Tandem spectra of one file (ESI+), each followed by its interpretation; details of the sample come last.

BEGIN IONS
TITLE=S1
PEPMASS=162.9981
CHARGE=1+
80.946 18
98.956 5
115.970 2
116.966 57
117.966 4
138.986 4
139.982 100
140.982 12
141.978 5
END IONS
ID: Likely inorganic or metal-containing ion. It comes off at 0.9 min.

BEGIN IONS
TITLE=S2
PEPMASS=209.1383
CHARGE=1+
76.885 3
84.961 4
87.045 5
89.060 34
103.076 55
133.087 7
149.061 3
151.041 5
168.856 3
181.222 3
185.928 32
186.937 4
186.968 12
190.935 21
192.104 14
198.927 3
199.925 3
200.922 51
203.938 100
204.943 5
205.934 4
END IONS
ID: Composition C9H21O5+; not identified further. Much of the strong signal is not assigned to this ion. It comes off at 0.9 min.

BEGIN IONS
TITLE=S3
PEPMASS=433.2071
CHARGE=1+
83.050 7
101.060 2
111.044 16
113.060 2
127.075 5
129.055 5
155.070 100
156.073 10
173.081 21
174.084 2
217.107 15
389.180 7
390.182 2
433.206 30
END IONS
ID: [M+H]+ of C20H32O10; best candidate, uncertain: 1,4,7,14,17,20-hexaoxacyclohexacosane-8,13,21,26-tetrone, O=C1CCCCC(=O)OCCOCCOC(=O)CCCCC(=O)OCCOCCO1. Likely class: Carboxylic acids and derivatives. It comes off at 0.9 min.
Annotated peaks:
- m/z 433.206 C20H33O10+ precursor
- m/z 389.180 C18H29O9+
- m/z 217.107 C10H17O5+
- m/z 173.081 C8H13O4+
- m/z 155.070 C8H11O3+
- m/z 129.055 C6H9O3+
- m/z 127.075 C7H11O2+
- m/z 111.044 C6H7O2+
- m/z 83.050 C5H7O+
Candidates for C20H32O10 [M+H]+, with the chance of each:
- 1,4,7,14,17,20-hexaoxacyclohexacosane-8,13,21,26-tetrone, O=C1CCCCC(=O)OCCOCCOC(=O)CCCCC(=O)OCCOCCO1 (67%)
- not listed (33%)

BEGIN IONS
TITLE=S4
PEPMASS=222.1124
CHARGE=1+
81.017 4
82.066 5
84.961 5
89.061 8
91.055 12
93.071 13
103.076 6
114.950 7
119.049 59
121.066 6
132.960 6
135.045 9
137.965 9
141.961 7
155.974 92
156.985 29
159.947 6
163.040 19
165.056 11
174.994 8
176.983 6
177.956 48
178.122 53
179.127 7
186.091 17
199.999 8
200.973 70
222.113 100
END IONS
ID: Composition C12H16NO3+; not identified further. It comes off at 0.9 min.

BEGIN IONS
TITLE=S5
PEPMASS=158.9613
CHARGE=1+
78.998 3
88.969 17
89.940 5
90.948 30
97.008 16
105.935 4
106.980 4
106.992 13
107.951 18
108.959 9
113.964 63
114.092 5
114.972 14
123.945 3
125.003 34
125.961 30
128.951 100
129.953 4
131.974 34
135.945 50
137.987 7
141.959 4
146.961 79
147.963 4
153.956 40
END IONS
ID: Likely inorganic or metal-containing ion. It comes off at 0.9 min.

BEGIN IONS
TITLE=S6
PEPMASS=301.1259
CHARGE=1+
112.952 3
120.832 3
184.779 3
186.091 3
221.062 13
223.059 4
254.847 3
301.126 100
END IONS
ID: Tentative composition C13H18N4NaO3+. Another ion of the same compound would help confirm this. It comes off at 0.9 min.

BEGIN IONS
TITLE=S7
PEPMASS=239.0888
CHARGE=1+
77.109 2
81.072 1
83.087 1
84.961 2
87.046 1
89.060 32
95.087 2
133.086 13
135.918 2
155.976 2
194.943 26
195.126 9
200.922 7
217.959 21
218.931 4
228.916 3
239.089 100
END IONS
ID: Tentative composition C10H16NaO5+. Another ion of the same compound would help confirm this. It comes off at 0.9 min.

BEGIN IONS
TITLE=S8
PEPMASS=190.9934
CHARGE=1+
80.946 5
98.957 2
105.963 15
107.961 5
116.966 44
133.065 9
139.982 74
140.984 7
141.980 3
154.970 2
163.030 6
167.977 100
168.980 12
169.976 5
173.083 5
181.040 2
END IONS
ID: Likely inorganic or metal-containing ion. It comes off at 0.9 min.

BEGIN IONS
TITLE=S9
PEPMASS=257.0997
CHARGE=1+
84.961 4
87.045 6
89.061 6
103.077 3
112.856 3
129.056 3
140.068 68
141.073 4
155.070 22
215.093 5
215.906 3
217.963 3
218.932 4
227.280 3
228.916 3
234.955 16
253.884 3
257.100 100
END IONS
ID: Tentative composition C10H18NaO6+. Another ion of the same compound would help confirm this. It comes off at 0.9 min.

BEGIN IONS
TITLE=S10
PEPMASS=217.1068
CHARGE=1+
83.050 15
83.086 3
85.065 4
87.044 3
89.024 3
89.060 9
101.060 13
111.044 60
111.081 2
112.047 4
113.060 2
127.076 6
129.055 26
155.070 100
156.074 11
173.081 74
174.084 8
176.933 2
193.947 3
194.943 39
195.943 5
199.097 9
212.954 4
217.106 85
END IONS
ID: Tentative composition C10H17O5+. It comes off at 0.9 min.
Annotated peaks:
- m/z 217.106 C10H17O5+ precursor
- m/z 199.097 C10H15O4+
- m/z 173.081 C8H13O4+
- m/z 155.070 C8H11O3+
- m/z 129.055 C6H9O3+
- m/z 127.076 C7H11O2+
- m/z 111.044 C6H7O2+
- m/z 101.060 C5H9O2+
- m/z 89.060 C4H9O2+
- m/z 83.050 C5H7O+

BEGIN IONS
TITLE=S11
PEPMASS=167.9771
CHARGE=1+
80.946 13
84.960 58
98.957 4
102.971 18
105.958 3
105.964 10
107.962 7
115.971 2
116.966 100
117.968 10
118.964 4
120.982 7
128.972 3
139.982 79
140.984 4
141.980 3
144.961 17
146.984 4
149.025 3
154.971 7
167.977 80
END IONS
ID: Likely inorganic or metal-containing ion. It comes off at 0.9 min.

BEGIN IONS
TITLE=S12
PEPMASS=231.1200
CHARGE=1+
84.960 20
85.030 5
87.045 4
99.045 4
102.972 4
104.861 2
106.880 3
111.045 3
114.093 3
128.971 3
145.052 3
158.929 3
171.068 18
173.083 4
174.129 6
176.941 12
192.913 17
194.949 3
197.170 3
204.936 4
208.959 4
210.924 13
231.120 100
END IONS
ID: Tentative composition C9H20NaO5+. This scan alone may not settle the call. It comes off at 0.9 min.

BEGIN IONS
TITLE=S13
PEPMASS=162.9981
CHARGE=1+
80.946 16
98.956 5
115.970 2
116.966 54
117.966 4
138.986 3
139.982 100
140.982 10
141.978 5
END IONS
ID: Likely inorganic or metal-containing ion. It comes off at 0.9 min.

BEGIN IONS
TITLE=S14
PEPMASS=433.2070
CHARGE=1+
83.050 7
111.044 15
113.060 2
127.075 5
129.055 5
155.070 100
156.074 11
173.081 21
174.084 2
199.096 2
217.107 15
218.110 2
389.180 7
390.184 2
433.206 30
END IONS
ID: [M+H]+ of C20H32O10; best candidate, uncertain: 1,4,7,14,17,20-hexaoxacyclohexacosane-8,13,21,26-tetrone, O=C1CCCCC(=O)OCCOCCOC(=O)CCCCC(=O)OCCOCCO1. It comes off at 1.0 min.
Annotated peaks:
- m/z 433.206 C20H33O10+ precursor
- m/z 389.180 C18H29O9+
- m/z 217.107 C10H17O5+
- m/z 173.081 C8H13O4+
- m/z 155.070 C8H11O3+
- m/z 129.055 C6H9O3+
- m/z 127.075 C7H11O2+
- m/z 111.044 C6H7O2+
- m/z 83.050 C5H7O+
Candidates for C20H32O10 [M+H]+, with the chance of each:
- 1,4,7,14,17,20-hexaoxacyclohexacosane-8,13,21,26-tetrone, O=C1CCCCC(=O)OCCOCCOC(=O)CCCCC(=O)OCCOCCO1 (67%)
- not listed (33%)

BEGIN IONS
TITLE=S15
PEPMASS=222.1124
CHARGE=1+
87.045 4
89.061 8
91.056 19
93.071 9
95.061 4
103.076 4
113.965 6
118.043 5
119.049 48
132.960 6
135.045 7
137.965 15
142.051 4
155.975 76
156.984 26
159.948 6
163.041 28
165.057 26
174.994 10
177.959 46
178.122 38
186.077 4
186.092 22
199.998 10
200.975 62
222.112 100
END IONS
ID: Composition C12H16NO3+; not identified further. This scan alone may not settle the call. It comes off at 1.0 min.

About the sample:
Acquired on: Q Exactive
Study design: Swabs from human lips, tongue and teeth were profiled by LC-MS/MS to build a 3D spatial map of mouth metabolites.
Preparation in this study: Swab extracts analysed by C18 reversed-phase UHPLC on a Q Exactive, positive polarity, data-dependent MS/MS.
Method: C18 RP-UHPLC, Q Exactive, positive mode
Run type: standard
Title: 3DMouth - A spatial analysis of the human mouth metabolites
Keywords: Human, Swab, Mouth, Teeth
